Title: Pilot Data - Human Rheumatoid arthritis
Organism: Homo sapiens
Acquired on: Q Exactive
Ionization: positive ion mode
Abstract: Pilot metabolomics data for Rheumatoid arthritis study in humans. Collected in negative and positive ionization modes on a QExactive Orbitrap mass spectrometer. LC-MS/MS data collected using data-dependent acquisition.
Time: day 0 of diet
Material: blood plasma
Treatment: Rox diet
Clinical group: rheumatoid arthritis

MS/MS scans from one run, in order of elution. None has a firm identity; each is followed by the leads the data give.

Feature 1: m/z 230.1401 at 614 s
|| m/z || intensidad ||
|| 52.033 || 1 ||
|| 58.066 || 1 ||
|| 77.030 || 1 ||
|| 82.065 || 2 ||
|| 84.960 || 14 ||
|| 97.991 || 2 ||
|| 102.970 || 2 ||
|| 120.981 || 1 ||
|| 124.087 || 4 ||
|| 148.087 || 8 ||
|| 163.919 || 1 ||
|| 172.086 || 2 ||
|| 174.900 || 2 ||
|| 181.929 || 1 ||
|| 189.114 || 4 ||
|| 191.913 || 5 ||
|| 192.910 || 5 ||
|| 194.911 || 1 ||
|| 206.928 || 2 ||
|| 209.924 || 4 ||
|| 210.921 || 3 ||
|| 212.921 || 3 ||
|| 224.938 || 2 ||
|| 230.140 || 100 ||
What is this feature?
Ion formula C12H16N5+; adduct and structure open. A better scan would help confirm this.

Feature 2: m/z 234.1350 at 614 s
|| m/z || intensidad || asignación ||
|| 71.998 || 3 ||  ||
|| 73.029 || 3 ||  ||
|| 84.960 || 45 ||  ||
|| 89.962 || 3 ||  ||
|| 93.044 || 4 || C5H5N2+ ||
|| 102.971 || 7 ||  ||
|| 107.060 || 25 || C6H7N2+ ||
|| 111.055 || 4 || C5H7N2O+ ||
|| 114.919 || 3 ||  ||
|| 124.087 || 57 || C6H10N3+ ||
|| 125.071 || 6 || C6H9N2O+ ||
|| 134.071 || 7 || C7H8N3+ ||
|| 148.087 || 12 || C8H10N3+ loss of C3H6N2O ||
|| 152.153 || 3 ||  ||
|| 175.098 || 11 || C9H11N4+ loss of C2H5NO ||
|| 178.895 || 5 ||  ||
|| 192.124 || 65 || C9H14N5+ loss of C2H2O ||
|| 194.912 || 3 ||  ||
|| 195.909 || 4 ||  ||
|| 196.907 || 9 ||  ||
|| 210.951 || 15 ||  ||
|| 213.921 || 7 ||  ||
|| 214.917 || 11 ||  ||
|| 216.125 || 12 || C11H14N5+ loss of H2O ||
|| 217.109 || 30 || C11H13N4O+ loss of NH3 ||
|| 219.876 || 5 ||  ||
|| 228.962 || 5 ||  ||
|| 234.135 || 100 || precursor ||
What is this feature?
Ion formula probably C11H16N5O+. The call may need more than this one scan. Estimated probability 0.82.

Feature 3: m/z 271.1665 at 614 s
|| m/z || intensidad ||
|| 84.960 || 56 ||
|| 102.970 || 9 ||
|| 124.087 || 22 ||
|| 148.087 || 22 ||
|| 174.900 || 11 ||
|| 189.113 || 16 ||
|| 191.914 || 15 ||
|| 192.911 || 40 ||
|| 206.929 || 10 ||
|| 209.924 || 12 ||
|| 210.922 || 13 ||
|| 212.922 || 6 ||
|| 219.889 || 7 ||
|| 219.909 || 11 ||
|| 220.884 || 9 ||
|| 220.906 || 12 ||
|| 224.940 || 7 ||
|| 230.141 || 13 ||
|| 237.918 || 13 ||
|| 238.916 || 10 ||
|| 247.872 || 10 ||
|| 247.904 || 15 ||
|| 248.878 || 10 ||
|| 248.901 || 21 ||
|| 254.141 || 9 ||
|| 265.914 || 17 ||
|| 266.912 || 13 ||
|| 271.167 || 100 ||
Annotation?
Ion formula probably C14H19N6+. This ion alone may not settle the call. Some main peaks are unassigned, so the spectrum may be mixed.
